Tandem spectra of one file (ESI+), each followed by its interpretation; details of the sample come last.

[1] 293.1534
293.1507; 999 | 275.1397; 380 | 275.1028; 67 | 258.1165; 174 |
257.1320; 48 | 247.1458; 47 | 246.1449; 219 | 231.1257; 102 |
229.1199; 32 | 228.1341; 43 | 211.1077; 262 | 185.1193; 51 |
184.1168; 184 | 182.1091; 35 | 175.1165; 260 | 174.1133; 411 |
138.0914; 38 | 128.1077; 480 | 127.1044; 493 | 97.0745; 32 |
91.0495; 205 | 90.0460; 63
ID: Mass differences fit H2O + NH3 to 258.1165. No confident formula. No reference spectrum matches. Retention 2.6 min.

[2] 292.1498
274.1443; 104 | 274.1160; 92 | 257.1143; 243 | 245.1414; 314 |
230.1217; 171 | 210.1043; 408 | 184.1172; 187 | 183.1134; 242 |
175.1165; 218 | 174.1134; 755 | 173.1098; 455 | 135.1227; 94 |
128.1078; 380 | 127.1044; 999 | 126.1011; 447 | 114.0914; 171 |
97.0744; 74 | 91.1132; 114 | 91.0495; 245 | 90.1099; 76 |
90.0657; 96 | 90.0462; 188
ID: Low-mass fragments fit 114.0914 C6H12NO+. No confident formula. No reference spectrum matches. Retention 2.7 min.

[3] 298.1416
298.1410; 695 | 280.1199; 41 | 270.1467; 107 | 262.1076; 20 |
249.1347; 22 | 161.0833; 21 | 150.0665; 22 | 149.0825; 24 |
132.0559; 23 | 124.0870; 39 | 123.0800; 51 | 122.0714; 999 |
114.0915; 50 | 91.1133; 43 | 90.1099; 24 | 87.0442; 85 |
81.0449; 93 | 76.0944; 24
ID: Composition C16H21NNaO3+; not identified further. Another ion of the same compound would help confirm this. Retention 2.7 min.

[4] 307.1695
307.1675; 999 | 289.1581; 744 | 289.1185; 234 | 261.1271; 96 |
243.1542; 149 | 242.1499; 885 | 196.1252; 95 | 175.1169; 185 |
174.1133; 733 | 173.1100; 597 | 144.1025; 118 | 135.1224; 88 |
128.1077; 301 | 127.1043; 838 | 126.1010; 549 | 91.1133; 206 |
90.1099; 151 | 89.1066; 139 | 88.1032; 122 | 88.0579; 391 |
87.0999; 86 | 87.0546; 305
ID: Mass differences fit H2O to 289.1581, C2H6O to 261.1271. No confident formula. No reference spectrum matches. Retention 2.7 min.

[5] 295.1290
295.1288; 999 [precursor] | 278.1002; 103 | 277.1553; 192 | 277.1184; 527 [C14H17N2O4+] |
277.0797; 82 | 260.0930; 65 | 259.1068; 97 | 250.1074; 77 [C13H16NO4+] |
249.1245; 259 | 235.1080; 90 [C12H15N2O3+] | 233.1283; 78 [C13H17N2O2+] | 232.0975; 103 [C13H14NO3+] |
231.1118; 129 | 175.0750; 72 [C11H11O2+] | 170.0813; 70 [C8H12NO3+] | 166.0859; 130 [C9H12NO2+] |
120.0808; 134 [C8H10N+] | 115.0882; 104 | 91.1132; 68 | 90.1097; 72 |
84.0445; 64 [C4H6NO+] | 77.0704; 103 [C2H9N2O+]
ID: Ion C14H19N2O5+, likely [M+H]+ of C14H18N2O5; structure open. Confidence 0.83. Retention 2.7 min.
Candidates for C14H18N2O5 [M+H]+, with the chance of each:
- NC(=O)CCC(NC(Cc1ccccc1)C(=O)O)C(=O)O (0.44)
- Glutamylphenylalanine, NC(CCC(=O)NC(Cc1ccccc1)C(=O)O)C(=O)O (0.13)
- 4-amino-4-[(1-carboxy-2-phenylethyl)carbamoyl]butanoic acid, NC(CCC(=O)O)C(=O)NC(Cc1ccccc1)C(=O)O (0.03)
- other (0.40)

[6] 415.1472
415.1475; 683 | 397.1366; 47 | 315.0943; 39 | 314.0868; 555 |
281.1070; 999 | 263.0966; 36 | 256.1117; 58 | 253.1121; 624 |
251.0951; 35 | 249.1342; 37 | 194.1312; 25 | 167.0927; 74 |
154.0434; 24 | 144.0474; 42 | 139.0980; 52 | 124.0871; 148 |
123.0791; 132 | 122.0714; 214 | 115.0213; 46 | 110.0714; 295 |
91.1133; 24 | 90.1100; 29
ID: Low-mass fragments fit 167.0927 C7H11N4O+, 139.0980 C6H11N4+, 124.0871 C6H10N3+, 122.0714 C6H8N3+, 110.0714 C5H8N3+. Tentative formulas, best first: C17H27N4O4S2+ (score 0.34, explains 92%). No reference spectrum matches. Retention 2.9 min.

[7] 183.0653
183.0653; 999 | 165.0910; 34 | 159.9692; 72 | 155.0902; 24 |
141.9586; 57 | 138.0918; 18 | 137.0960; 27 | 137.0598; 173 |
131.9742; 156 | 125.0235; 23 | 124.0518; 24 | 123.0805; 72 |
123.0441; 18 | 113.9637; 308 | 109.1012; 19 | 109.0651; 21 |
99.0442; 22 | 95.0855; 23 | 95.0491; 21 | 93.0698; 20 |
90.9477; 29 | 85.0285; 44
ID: Composition C9H11O4+; not identified further. Retention 2.9 min.

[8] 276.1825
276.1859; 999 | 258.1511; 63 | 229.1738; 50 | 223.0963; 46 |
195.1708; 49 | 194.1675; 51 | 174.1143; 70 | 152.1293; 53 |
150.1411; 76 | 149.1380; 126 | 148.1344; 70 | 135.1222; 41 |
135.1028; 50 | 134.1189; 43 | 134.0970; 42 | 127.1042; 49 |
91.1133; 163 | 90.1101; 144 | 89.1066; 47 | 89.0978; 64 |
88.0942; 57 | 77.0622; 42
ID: No confident formula. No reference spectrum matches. Retention 2.9 min.

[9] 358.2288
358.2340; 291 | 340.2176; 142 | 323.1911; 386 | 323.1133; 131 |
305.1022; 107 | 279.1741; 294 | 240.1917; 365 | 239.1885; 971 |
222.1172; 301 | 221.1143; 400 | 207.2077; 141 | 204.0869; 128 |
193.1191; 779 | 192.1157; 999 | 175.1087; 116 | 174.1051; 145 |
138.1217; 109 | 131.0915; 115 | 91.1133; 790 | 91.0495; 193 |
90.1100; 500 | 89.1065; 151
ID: Mass differences fit H2O to 340.2176, H2O + NH3 to 323.1911. No confident formula. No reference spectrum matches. Retention 3.0 min.

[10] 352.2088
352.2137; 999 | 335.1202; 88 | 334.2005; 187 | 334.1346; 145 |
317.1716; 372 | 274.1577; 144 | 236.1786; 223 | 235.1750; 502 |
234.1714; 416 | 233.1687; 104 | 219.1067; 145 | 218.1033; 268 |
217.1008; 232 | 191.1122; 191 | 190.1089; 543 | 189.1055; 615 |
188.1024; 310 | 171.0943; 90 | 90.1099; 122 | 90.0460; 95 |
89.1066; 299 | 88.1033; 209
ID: Mass differences fit H2O + NH3 to 317.1716. No confident formula. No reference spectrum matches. Retention 3.0 min.

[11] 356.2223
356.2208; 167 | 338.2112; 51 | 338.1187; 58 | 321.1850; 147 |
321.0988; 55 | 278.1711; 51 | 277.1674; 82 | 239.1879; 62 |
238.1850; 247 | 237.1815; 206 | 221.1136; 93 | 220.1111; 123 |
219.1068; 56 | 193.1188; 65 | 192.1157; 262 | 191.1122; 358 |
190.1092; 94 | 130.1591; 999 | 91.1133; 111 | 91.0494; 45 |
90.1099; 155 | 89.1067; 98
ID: Best ion formula, uncertain: C22H30NO3+. Retention 3.0 min.

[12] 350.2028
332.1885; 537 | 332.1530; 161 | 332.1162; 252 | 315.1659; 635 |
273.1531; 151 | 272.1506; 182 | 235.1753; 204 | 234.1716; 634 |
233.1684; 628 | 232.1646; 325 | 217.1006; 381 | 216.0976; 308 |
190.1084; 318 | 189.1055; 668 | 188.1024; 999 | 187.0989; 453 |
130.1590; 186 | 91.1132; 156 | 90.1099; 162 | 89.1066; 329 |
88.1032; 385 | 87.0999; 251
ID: Mass differences fit H2O + NH3 to 315.1659. Low-mass fragments fit 130.1590 C8H20N+. No confident formula. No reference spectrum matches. Retention 3.0 min.

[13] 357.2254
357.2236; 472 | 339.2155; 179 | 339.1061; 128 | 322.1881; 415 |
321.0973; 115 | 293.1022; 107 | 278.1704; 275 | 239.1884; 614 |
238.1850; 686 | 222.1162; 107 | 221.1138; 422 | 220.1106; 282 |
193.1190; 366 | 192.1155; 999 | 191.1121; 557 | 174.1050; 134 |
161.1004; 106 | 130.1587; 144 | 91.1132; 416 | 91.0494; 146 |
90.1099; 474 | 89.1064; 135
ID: Mass differences fit H2O to 339.2155, H2O + NH3 to 322.1881. Low-mass fragments fit 130.1587 C8H20N+. No confident formula. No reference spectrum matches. Retention 3.0 min.

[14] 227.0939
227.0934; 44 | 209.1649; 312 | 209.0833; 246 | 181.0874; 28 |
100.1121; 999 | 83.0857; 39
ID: Mass differences fit H2O to 209.0833. Low-mass fragments fit 100.1121 C6H14N+. No confident formula. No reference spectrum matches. Retention 3.0 min.

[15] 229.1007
229.1008; 234 [precursor] | 211.0900; 999 [C10H15N2OS+] | 183.0947; 62 [C9H15N2S+] | 182.0917; 35 |
165.0924; 24 | 137.0885; 31 | 136.0860; 37 | 123.0808; 21 |
109.0648; 21 | 100.1121; 29
ID: Ion C10H17N2O2S+, likely [M+H]+ of C10H16N2O2S; structure open. Confidence 0.83. Retention 3.0 min.

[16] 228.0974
228.0992; 374 [precursor] | 210.1680; 300 | 210.1431; 57 | 210.1115; 67 |
210.0871; 999 [C9H12N3O3+] | 196.0603; 106 | 193.0862; 28 | 183.1013; 28 |
182.1172; 34 | 182.0938; 73 | 168.1016; 80 | 168.0644; 60 |
165.0908; 29 | 164.1071; 31 | 164.0801; 42 | 140.0708; 58 [C7H10NO2+] |
139.0760; 56 [C8H11O2+] | 138.0912; 53 [C8H12NO+] | 136.0856; 32 | 135.0825; 39 |
101.1155; 494 | 100.1121; 507 [C6H14N+]
ID: Best ion formula, uncertain: C9H14N3O4+. Confidence 0.68. Retention 3.0 min.

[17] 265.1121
265.1127; 999 [precursor] | 248.1284; 24 | 247.1443; 437 | 247.1077; 95 |
237.1168; 174 [C11H17N4S+] | 229.1339; 19 | 220.0905; 172 [C11H14N3S+] | 219.1499; 63 |
203.1169; 29 | 191.1311; 30 | 179.0634; 26 [C9H11N2S+] | 176.1070; 16 |
174.1030; 35 [C10H12N3+] | 170.0893; 33 | 137.0821; 15 | 126.0372; 18 [C6H8NS+] |
123.0792; 394 [C6H9N3+•] | 122.0713; 348 [C6H8N3+] | 116.0530; 22 [C5H10NS+] | 115.0450; 27 |
90.1100; 15 | 81.0450; 37 [C4H5N2+]
ID: Composition C12H17N4OS+; not identified further. Confidence 0.93. Retention 3.1 min.

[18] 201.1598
201.1596; 461 [precursor] | 183.1494; 73 [C10H19N2O+] | 183.1018; 251 | 183.0657; 77 |
165.0911; 152 | 159.1493; 999 [C8H19N2O+] | 155.0707; 111 | 142.1227; 623 [C8H16NO+] |
137.0963; 136 [C9H13O+] | 137.0598; 138 | 123.0804; 131 [C8H11O+] | 119.0857; 70 [C9H11+] |
114.0915; 153 [C6H12NO+] | 113.0597; 554 [C6H9O2+] | 111.0807; 103 [C7H11O+] | 109.1012; 79 [C8H13+] |
109.0650; 106 [C7H9O+] | 100.1122; 725 [C6H14N+] | 99.0442; 113 [C5H7O2+] | 97.0648; 82 [C6H9O+] |
95.0856; 132 [C7H11+] | 95.0493; 94 [C6H7O+]
ID: Composition C10H21N2O2+; not identified further. A better scan would help confirm this. Confidence 0.98. Retention 3.1 min.

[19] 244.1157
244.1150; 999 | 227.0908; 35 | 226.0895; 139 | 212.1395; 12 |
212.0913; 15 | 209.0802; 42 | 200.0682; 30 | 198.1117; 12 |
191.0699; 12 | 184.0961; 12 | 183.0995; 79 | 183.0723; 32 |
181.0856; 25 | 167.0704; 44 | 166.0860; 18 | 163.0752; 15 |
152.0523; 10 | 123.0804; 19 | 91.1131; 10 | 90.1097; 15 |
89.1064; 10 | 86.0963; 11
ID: Low-mass fragments fit 86.0963 C5H12N+. No confident formula. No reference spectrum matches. Retention 3.1 min.

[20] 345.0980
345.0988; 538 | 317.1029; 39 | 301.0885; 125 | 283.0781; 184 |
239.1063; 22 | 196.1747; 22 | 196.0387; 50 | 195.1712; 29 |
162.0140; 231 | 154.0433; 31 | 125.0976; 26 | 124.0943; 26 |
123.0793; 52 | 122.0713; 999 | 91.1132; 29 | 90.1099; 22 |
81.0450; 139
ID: Low-mass fragments fit 122.0713 C6H8N3+, 81.0450 C4H5N2+. No confident formula. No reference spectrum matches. Retention 3.1 min.

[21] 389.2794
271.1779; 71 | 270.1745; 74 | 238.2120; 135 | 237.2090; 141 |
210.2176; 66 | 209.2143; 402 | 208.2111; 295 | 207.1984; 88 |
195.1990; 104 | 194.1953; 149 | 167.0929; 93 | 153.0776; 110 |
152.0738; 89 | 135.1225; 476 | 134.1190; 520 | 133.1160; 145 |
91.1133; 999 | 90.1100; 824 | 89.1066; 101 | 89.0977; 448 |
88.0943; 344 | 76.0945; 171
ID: Low-mass fragments fit 167.0929 C7H11N4O+, 153.0776 C6H9N4O+. No confident formula. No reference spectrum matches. Retention 3.1 min.

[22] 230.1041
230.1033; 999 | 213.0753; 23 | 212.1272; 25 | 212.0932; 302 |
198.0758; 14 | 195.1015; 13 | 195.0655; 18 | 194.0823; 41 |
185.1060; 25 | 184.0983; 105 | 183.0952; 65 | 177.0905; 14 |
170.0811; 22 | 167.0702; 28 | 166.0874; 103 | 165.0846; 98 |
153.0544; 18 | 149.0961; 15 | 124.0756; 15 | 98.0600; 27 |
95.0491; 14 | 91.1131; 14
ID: Mass differences fit H2O to 212.0932, 2 H2O to 194.0823, CH2O2 to 184.0983, CH2O2 + H2O to 166.0874. Low-mass fragments fit 170.0811 C8H12NO3+, 153.0544 C8H9O3+, 98.0600 C5H8NO+. No confident formula. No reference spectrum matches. Retention 3.1 min.

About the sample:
Source given for the study: environmental samples
Acquired on: Q Exactive
This injection: extract: PPL solid-phase extraction, methanol eluate; setting: dark incubation experiment; time: initial; material: seawater dissolved organic matter extract
Dataset: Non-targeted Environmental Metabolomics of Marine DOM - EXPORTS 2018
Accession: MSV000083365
